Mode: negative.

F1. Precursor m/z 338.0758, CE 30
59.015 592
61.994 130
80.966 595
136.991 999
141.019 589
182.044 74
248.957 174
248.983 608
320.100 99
By mass alone: 59.015 C2H3O2-. No confident formula. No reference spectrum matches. RT 3.8 min.

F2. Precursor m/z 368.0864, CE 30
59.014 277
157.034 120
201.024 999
By mass alone: 59.014 C2H3O2-. Formula candidates: C18H14N3O6- 0.35. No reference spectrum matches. RT 3.8 min.

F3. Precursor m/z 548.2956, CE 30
152.994 473 C3H6O5P-
461.267 999 C23H42O7P- loss of C3H5NO2
548.301 117 C26H47NO9P- precursor
Likely formula C26H48NO9P ([M-H]-, ion C26H47NO9P-). Likely class: Glycerophospholipids. (p = 0.84). RT 3.8 min.

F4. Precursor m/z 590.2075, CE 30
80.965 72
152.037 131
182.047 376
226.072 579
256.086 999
Formula candidates: C26H40NO10S2- 0.17. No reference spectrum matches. RT 3.8 min.

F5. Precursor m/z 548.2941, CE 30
152.997 159
445.217 50 C25H34O5P-
461.264 999 C23H42O7P- loss of C3H5NO2
461.304 41 C24H46O6P- loss of C2HNO3
Likely formula C26H48NO9P ([M-H]-, ion C26H47NO9P-). Likely class: Glycerophospholipids. A better scan would help confirm this. (p = 0.78). RT 3.8 min.

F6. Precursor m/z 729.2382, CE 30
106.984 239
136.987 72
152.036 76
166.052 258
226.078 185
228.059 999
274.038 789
No confident formula. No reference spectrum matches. RT 3.8 min.

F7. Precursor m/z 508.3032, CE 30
78.959 97 O3P-
421.272 999 C21H42O6P- loss of C3H5NO2
508.296 49
Likely the lipid LPS O-18:1 (C24H48NO8P, [M-H]-). (p = 0.77). RT 3.9 min.

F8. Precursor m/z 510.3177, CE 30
78.960 46 O3P-
423.285 999 C21H44O6P- loss of C3H5NO2
510.325 112
Tentatively the lipid LPS O-18:0 (C24H50NO8P, [M-H]-). (p = 0.65). RT 3.9 min.

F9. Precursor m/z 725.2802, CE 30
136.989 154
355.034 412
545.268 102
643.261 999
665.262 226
Neutral losses: C2H4O2 to 665.262. Formula candidates: C31H49O19- 0.60. The first would be C31H50O19 as [M-H]-. Under C31H49O19-: fragments: 665.262 C29H45O17-, 643.261 C30H43O15-, 545.268 C30H41O9-, 355.034 C7H15O16-. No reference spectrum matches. RT 3.9 min.

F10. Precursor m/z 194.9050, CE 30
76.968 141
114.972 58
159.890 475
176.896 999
Reads as inorganic or metal-containing ion. (p = 0.80). RT 3.9 min.

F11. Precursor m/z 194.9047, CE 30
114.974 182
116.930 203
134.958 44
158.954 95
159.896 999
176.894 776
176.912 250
Reads as inorganic or metal-containing ion. (p = 0.80). RT 3.9 min.

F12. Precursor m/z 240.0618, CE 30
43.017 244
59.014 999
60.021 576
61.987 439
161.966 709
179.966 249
By mass alone: 59.014 C2H3O2-, 43.017 C2H3O-. No confident formula. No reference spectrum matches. RT 3.9 min.

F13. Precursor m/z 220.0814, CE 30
41.999 211 CNO-
59.015 999 C2H3O2-
61.019 254
61.992 704
149.068 496
159.983 103
Tentative composition C8H14NO6-. (p = 0.75) The spectrum may be mixed. RT 4.0 min.
Ranked candidates: N-Acetyl-D-Mannosamine, CC(=O)NC(C=O)C(O)C(O)C(O)CO as [M-H]- (0.15); 4-nitrocyclohexane-1,2-diol, O=[N+]([O-])C1CCC(O)C(O)C1 as [M+CH3COO]- (0.04); 5-nitrocyclohexane-1,3-diol, O=[N+]([O-])C1CC(O)CC(O)C1 as [M+CH3COO]- (0.03); none of these (0.78)

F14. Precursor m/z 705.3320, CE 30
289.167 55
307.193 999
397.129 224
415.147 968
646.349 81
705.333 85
Formula candidates: C42H48F3O6- 0.84. The first would be C42H49F3O6 as [M-H]-. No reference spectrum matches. RT 4.0 min.

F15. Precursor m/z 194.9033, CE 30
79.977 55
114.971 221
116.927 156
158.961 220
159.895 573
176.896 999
Reads as inorganic or metal-containing ion. (p = 0.80). RT 4.0 min.

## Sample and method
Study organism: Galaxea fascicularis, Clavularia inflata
Mass spectrometer: ABI Sciex 6600 TripleTOF
This injection: material: whole coral holobiont; method: HILIC, negative mode; time: 72 h; treatment: control (27 °C); chromatography: HILIC; ACQUITY UPLC BEH Amide (100 x 2.1mm,1.7um)
Data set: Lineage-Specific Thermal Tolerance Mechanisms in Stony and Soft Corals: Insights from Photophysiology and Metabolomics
